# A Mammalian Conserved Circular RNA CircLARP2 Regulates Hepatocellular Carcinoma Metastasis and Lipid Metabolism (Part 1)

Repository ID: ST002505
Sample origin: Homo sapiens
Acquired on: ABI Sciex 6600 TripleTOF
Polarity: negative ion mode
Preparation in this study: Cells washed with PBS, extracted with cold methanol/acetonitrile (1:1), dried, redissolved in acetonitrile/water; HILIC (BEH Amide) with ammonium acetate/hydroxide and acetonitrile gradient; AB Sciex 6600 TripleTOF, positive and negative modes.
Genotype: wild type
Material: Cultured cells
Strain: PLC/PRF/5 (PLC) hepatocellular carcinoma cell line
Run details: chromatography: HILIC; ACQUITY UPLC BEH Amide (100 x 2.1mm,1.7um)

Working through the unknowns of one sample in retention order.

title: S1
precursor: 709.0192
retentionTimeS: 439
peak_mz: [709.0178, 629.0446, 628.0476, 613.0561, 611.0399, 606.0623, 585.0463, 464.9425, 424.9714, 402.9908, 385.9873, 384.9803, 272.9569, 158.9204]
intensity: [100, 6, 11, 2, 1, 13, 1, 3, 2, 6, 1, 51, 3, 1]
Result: C18H24N4O20P3-; most likely C18H25N4O20P3 as [M-H]-. No structure assigned. Likely class: Pyrimidine nucleotides. (p = 0.78).
Fragment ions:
613.0561: C18H23N4O16P2-
709.0178: C18H24N4O20P3- (precursor)
Candidates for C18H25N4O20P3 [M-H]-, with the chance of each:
O=c1ccn(C2OC(COP(=O)(O)OP(=O)(O)OP(=O)(O)OCC3OC(n4ccc(=O)[nH]c4=O)C(O)C3O)C(O)C2O)c(=O)[nH]1: 0.28
O=c1ccn(C2OC(COP(=O)(O)OC3C(COP(=O)(O)O)OC(n4ccc(=O)[nH]c4=O)C3O)C(OP(=O)(O)O)C2O)c(=O)[nH]1: 0.15
O=c1ccn(C2OC(COP(=O)(OCC3OC(n4ccc(=O)[nH]c4=O)C(O)C3O)OP(=O)(O)OP(=O)(O)O)C(O)C2O)c(=O)[nH]1: 0.10
O=c1ccn(C2OC(COP(=O)(O)OC3C(CO)OC(n4ccc(=O)[nH]c4=O)C3OP(=O)(O)OP(=O)(O)O)C(O)C2O)c(=O)[nH]1: 0.06
O=c1ccn(C2OC(COP(=O)(O)OP(=O)(O)OC3C(COP(=O)(O)O)OC(n4ccc(=O)[nH]c4=O)C3O)C(O)C2O)c(=O)[nH]1 (in silico): 0.04
something else: 0.37

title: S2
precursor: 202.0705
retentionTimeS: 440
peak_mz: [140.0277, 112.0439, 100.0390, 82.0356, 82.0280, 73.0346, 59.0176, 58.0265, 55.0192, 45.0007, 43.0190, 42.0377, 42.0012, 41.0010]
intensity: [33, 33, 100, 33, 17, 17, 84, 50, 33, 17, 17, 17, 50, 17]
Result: The ion is C8H12NO5-. This scan alone may not settle the call. Much of the strong signal is not assigned to this ion.

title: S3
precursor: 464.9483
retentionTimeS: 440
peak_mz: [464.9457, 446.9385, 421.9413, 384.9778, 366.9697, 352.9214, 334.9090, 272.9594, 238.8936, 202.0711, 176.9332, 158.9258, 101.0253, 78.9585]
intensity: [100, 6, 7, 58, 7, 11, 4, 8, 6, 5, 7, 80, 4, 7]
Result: Likely inorganic or metal-containing ion. (p = 0.80)

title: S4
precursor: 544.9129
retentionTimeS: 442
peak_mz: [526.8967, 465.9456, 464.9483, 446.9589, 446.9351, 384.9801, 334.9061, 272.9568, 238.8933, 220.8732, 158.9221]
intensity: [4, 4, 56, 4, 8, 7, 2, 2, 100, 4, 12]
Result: Likely inorganic or metal-containing ion. (p = 0.80)

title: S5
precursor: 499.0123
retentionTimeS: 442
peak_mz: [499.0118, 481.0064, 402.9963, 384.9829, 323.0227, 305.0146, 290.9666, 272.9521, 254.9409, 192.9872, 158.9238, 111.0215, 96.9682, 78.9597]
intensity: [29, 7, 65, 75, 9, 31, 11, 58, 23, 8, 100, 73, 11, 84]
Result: Likely inorganic or metal-containing ion. (p = 0.80)

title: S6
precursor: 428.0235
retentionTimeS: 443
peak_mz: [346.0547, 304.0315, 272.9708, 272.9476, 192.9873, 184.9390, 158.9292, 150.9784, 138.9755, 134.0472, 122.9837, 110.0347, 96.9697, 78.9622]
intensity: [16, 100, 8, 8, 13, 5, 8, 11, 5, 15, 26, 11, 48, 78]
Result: The ion is C11H16N3O11P2-.

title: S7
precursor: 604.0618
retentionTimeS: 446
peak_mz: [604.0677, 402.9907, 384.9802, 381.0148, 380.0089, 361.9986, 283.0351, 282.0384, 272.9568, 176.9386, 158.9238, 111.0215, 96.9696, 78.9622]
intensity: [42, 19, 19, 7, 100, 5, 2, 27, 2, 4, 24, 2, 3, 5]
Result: The ion is C17H24N3O17P2-. Likely class: Pyrimidine nucleotides. This scan alone may not settle the call. (p = 0.96)

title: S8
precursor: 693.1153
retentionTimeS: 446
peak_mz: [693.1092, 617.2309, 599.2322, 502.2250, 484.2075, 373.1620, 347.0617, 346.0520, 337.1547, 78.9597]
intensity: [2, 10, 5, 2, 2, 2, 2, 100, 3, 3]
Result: [2M-H]- of C10H14N5O7P, probably adenosine 5'-monophosphate, Nc1ncnc2c1ncn2C1OC(COP(=O)(O)O)C(O)C1O. Likely class: Purine nucleotides. Another ion of the same compound would help confirm this. (p = 0.75)

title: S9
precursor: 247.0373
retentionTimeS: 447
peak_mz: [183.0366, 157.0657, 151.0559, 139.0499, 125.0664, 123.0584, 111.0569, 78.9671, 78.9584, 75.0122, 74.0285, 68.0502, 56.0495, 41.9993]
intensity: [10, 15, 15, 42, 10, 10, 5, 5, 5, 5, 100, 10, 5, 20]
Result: The ion is C8H11N2O5S-. This scan alone may not settle the call. Much of the strong signal is not assigned to this ion.

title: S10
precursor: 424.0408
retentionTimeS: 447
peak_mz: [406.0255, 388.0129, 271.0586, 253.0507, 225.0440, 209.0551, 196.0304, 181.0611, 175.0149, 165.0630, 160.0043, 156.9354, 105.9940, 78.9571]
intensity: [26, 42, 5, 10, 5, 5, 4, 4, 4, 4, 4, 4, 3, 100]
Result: Tentative composition C11H16N5O9P2-. This scan alone may not settle the call. Much of the strong signal is not assigned to this ion.

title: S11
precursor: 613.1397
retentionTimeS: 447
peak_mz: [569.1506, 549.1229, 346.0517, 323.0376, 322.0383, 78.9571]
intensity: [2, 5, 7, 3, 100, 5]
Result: [M-H]- of C20H31N4O16P, probably CMP-N-acetyl-beta-neuraminate, CC(=O)NC1C(O)CC(OP(=O)(O)OCC2OC(n3ccc(N)nc3=O)C(O)C2O)(C(=O)O)OC1C(O)C(O)CO. Likely class: Pyrimidine nucleotides. (p = 0.73).
Fragment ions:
549.1229: C19H26N4O13P-
Candidates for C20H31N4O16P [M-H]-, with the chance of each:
CMP-N-acetyl-beta-neuraminate, CC(=O)NC1C(O)CC(OP(=O)(O)OCC2OC(n3ccc(N)nc3=O)C(O)C2O)(C(=O)O)OC1C(O)C(O)CO: 0.73
something else: 0.27

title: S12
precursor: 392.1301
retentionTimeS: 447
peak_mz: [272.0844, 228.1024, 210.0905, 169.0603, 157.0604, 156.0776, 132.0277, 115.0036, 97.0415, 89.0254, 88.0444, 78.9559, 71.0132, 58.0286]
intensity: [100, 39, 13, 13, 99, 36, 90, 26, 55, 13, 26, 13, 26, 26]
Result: Fragments with one fitting formula: 115.0036 C4H3O4-, 97.0415 C4H5N2O-, 71.0132 C3H3O2-, 58.0286 C2H4NO-. No formula scored well. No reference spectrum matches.

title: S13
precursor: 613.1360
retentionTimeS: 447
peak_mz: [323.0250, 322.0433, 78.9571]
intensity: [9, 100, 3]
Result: [M-H]- of C20H31N4O16P, probably CMP-N-acetyl-beta-neuraminate, CC(=O)NC1C(O)CC(OP(=O)(O)OCC2OC(n3ccc(N)nc3=O)C(O)C2O)(C(=O)O)OC1C(O)C(O)CO. Likely class: Pyrimidine nucleotides. (p = 0.75).
Candidates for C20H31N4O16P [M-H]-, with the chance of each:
CMP-N-acetyl-beta-neuraminate, CC(=O)NC1C(O)CC(OP(=O)(O)OCC2OC(n3ccc(N)nc3=O)C(O)C2O)(C(=O)O)OC1C(O)C(O)CO: 0.75
something else: 0.25

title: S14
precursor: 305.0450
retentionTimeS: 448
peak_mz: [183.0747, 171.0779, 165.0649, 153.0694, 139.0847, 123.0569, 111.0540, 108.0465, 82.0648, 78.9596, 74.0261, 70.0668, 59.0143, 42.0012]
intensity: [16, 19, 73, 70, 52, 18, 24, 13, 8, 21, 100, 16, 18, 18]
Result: Tentative composition C10H13N2O7S-.

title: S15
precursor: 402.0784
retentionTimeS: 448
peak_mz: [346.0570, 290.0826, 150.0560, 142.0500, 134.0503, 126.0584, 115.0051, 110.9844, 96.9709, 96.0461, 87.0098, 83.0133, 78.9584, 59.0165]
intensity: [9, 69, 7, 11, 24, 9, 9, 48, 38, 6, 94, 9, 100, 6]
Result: C12H21NO12P-; most likely C12H22NO12P as [M-H]-. No structure assigned. Likely class: Organooxygen compounds. (p = 0.81).
Fragment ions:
78.9584: O3P-
83.0133: C4H3O2-
87.0098: C3H3O3-
96.0461: C5H6NO-
96.9709: H2O4P-
110.9844: CH4O4P-
142.0500: C6H8NO3-
150.0560: C8H8NO2-
346.0570: C9H17NO11P-
Candidates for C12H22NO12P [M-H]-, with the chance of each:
COP(=O)(O)OC1(C(=O)O)CC(O)C(NC(C)=O)C(C(O)C(O)CO)O1 (in silico): 0.11
something else: 0.89

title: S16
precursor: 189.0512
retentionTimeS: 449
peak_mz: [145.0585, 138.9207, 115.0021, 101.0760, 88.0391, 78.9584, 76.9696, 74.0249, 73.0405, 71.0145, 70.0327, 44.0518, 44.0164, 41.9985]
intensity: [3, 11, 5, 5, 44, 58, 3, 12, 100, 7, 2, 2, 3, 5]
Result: [M-H]- of C6H10N2O5; probably Glycyl-dl-aspartic acid, NCC(=O)NC(CC(=O)O)C(=O)O or a near isomer. Likely class: Carboxylic acids and derivatives. (p = 0.78).
Fragment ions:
41.9985: CNO-
71.0145: C3H3O2-
73.0405: C2H5N2O-
74.0249: C2H4NO2-
88.0391: C3H6NO2-
Candidates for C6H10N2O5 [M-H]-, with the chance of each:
Glycyl-dl-aspartic acid, NCC(=O)NC(CC(=O)O)C(=O)O: 0.78
something else: 0.22

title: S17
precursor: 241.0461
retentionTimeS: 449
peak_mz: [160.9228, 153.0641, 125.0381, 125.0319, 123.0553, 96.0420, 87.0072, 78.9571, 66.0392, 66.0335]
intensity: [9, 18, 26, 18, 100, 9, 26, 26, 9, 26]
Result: Tentative formulas, best first: C10H13N2OS2-, score 0.16. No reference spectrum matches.

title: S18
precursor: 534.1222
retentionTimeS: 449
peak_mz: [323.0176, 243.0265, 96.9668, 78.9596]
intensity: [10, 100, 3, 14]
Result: C17H29NO16P-; most likely C17H30NO16P as [M-H]-. No structure assigned. (p = 0.83).
Fragment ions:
78.9596: O3P-
243.0265: C6H12O8P-
323.0176: C10H12O10P-
Candidates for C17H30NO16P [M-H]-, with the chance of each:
COC1OC(COP(=O)(O)OC2(C(=O)O)CC(O)C(NC(C)=O)C(C(O)C(O)CO)O2)C(O)C1O: 0.48
CC(=O)NC1C(O)CC(OP(=O)(O)OC2OC(C)C(O)C(O)C2O)(C(=O)O)OC1C(O)C(O)CO (in silico): 0.04
something else: 0.48

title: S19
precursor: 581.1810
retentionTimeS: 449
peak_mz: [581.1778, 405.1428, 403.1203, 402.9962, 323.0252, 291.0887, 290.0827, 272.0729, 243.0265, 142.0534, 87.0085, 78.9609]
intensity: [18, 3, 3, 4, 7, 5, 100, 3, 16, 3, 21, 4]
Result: Tentative composition C22H33N2O16-. (p = 0.66).
Fragment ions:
87.0085: C3H3O3-
243.0265: C8H7N2O7-
290.0827: C18H12NO3-
323.0252: C10H11O12-
581.1778: C22H33N2O16- (precursor)
Candidates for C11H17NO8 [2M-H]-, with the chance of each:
5-N-Acetyl-2-deoxy-2,3-didehydro-neuraminic acid, CC(=O)NC1C(O)C=C(C(=O)O)OC1C(O)C(O)CO: 0.30
something else: 0.70

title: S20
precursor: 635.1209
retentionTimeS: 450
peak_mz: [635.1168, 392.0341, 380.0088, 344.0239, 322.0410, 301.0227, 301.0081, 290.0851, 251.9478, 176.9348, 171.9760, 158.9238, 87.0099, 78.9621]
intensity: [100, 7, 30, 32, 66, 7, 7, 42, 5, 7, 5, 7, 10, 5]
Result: Tentatively CMP-N-acetyl-beta-neuraminate, CC(=O)NC1C(O)CC(OP(=O)(O)OCC2OC(n3ccc(N)nc3=O)C(O)C2O)(C(=O)O)OC1C(O)C(O)CO (C20H31N4O16P, [M+Na-2H]-). Likely class: Pyrimidine nucleotides. Another ion of the same compound would help confirm this. (p = 0.70)

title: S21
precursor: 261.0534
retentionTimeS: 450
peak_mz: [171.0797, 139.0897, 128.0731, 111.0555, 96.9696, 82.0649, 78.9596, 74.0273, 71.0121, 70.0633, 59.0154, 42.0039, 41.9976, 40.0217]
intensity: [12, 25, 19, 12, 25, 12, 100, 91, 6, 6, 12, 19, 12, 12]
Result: Likely inorganic or metal-containing ion. This scan alone may not settle the call. (p = 0.78)

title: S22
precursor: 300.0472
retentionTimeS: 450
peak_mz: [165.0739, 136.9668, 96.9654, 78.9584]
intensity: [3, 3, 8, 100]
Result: Tentatively N-Acetyl-D-Glucosamine 6-Phosphate, CC(=O)NC1C(O)OC(COP(=O)(O)O)C(O)C1O (C8H16NO9P, [M-H]-). Likely class: Organooxygen compounds. (p = 0.59).
Fragment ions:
78.9584: O3P-
Candidates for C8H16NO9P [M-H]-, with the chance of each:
N-Acetyl-D-Glucosamine 6-Phosphate, CC(=O)NC1C(O)OC(COP(=O)(O)O)C(O)C1O: 0.59
CC(=O)NC(C=O)C(O)C(O)C(O)COP(=O)(O)O: 0.07
something else: 0.34

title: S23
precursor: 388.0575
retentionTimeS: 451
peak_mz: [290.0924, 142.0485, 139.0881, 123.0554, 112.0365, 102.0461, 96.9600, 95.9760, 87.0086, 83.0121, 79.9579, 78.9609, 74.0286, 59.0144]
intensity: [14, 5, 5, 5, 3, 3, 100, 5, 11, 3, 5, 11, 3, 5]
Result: Fragments with one fitting formula: 87.0086 C3H3O3-, 59.0144 C2H3O2-. Tentative formulas, best first: C15H13F3N3O4S-, score 0.27. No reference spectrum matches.

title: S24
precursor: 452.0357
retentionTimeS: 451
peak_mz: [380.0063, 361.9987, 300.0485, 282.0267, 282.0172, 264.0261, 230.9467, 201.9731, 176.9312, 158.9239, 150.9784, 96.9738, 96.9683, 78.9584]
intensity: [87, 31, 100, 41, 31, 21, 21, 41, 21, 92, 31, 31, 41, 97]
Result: Likely inorganic or metal-containing ion. This scan alone may not settle the call. (p = 0.78)

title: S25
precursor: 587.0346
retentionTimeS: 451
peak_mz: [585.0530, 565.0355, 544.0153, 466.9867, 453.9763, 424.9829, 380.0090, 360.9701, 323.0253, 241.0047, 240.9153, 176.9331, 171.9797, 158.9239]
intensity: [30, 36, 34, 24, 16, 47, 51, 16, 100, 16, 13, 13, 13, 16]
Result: The ion is C15H22N2NaO17P2-. Another ion of the same compound would help confirm this.

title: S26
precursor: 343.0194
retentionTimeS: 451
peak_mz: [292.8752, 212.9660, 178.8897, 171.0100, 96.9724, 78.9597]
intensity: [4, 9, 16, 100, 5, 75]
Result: Tentative formulas, best first: C8H12N2O11P-, score 0.22. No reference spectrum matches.

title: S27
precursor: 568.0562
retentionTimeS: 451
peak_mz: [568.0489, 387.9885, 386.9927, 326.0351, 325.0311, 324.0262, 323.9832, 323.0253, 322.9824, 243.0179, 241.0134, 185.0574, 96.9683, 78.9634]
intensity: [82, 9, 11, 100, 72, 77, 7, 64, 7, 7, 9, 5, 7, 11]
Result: Tentative formulas, best first: C15H23NO20P-, score 0.10. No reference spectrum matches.

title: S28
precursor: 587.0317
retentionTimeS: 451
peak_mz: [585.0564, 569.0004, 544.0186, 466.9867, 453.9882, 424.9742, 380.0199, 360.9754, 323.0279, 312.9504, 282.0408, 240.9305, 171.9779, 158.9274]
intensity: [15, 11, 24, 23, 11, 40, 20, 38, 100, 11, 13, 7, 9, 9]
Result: The ion is C15H22N2NaO17P2-. Another ion of the same compound would help confirm this.

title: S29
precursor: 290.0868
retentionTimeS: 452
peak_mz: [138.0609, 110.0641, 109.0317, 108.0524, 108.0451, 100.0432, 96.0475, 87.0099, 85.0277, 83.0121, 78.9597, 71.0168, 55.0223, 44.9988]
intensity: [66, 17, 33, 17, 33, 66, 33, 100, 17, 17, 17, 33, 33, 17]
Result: The ion is C11H16NO8-. This scan alone may not settle the call. Much of the strong signal is not assigned to this ion.
